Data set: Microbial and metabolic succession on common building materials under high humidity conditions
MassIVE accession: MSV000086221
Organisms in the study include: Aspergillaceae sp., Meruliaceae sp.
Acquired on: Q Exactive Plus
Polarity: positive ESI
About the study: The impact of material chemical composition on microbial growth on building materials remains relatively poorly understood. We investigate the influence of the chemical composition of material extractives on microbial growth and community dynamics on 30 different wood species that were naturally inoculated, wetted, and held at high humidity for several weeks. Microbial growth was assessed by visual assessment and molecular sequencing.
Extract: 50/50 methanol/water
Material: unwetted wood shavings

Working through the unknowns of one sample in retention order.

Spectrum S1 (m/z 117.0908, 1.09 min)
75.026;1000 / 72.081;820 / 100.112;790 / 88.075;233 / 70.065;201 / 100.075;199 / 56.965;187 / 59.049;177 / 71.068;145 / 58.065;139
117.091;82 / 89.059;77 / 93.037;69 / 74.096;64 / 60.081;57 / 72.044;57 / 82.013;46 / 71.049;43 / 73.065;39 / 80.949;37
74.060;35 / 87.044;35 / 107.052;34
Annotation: Fragments with one fitting formula: 89.059 C4H9O2+, 88.075 C4H10NO+, 72.081 C4H10N+, 72.044 C3H6NO+, 70.065 C4H8N+, 60.081 C3H10N+, 59.049 C3H7O+, 58.065 C3H8N+. No confident formula. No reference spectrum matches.

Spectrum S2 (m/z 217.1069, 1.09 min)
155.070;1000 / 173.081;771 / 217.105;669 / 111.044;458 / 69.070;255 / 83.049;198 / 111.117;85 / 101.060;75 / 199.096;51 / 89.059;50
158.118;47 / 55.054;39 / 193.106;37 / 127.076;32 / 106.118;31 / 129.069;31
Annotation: [M+H]+ of C10H16O5; a weak lead is Lactone G (AA-DEG), O=C1CCCCC(=O)OCCOCCO1 or something close to it. (p = 0.67).
Chance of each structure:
  34% Lactone G (AA-DEG), O=C1CCCCC(=O)OCCOCCO1 as [M+H]+
  7% bis(2-hydroxyethyl) hexanedioate, O=C(CCCCC(=O)OCCO)OCCO as [M+H-H2O]+
  6% 6-[2-(2-hydroxyethoxy)ethoxy]-6-oxohexanoic acid, O=C(O)CCCCC(=O)OCCOCCO as [M+H-H2O]+
  53% not listed
Peak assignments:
  m/z 69.070 C5H9+
  m/z 83.049 C5H7O+
  m/z 89.059 C4H9O2+
  m/z 101.060 C5H9O2+
  m/z 111.044 C6H7O2+
  m/z 111.117 C8H15+
  m/z 155.070 C8H11O3+ loss of C2H6O2
  m/z 173.081 C8H13O4+ loss of C2H4O
  m/z 199.096 C10H15O4+ loss of H2O
  m/z 217.105 C10H17O5+ precursor

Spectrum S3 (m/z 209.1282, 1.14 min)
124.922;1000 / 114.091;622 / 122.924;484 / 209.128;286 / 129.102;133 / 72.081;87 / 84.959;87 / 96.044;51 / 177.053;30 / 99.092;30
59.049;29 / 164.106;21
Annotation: Ion formula probably C11H17N2O2+. A better scan would help confirm this. Some main peaks are unassigned, so the spectrum may be mixed.

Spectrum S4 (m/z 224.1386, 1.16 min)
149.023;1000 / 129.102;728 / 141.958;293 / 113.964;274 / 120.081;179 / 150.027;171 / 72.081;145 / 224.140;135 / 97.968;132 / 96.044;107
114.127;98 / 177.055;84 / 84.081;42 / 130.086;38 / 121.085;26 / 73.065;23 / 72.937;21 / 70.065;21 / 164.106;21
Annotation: Fragments with one fitting formula: 120.081 C8H10N+, 114.127 C7H16N+, 72.081 C4H10N+. No confident formula. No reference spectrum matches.

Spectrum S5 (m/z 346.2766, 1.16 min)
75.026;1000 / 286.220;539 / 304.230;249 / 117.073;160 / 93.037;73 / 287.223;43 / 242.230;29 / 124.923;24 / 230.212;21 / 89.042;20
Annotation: Precursor loses C3H6 to 304.230. Ranked ion formulas (unconfirmed): C19H40NO2S+ (81% of fragment height). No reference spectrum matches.

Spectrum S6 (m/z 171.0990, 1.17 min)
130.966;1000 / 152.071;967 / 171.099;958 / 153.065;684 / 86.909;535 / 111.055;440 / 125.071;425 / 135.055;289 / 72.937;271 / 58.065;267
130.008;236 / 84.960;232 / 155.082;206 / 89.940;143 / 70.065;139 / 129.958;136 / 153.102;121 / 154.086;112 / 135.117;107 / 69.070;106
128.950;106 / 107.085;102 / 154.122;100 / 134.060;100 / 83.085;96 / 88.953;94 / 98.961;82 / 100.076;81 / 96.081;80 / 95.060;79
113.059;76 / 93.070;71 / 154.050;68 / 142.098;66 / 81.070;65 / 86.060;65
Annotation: Fragments with one fitting formula: 111.055 C5H7N2O+, 96.081 C6H10N+, 95.060 C5H7N2+. No confident formula. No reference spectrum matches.

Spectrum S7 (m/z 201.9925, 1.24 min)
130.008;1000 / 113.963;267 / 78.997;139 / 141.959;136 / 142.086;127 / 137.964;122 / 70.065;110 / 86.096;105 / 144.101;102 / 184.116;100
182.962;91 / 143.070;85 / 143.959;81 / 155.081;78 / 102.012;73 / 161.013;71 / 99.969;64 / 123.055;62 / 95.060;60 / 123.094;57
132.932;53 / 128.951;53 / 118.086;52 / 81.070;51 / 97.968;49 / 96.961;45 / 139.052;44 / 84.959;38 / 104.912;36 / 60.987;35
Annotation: No confident formula. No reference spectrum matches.

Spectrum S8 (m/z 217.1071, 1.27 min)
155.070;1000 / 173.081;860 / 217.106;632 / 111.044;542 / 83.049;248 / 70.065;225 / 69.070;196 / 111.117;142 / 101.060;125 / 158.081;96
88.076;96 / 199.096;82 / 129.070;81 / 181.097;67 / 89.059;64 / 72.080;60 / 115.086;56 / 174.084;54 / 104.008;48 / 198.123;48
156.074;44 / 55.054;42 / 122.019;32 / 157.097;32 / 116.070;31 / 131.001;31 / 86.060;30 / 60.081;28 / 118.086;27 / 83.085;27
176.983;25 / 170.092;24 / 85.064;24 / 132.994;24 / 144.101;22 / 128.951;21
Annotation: Fragments with one fitting formula: 115.086 C5H11N2O+, 111.117 C8H15+, 89.059 C4H9O2+, 88.076 C4H10NO+, 72.080 C4H10N+, 70.065 C4H8N+, 69.070 C5H9+. No confident formula. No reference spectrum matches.
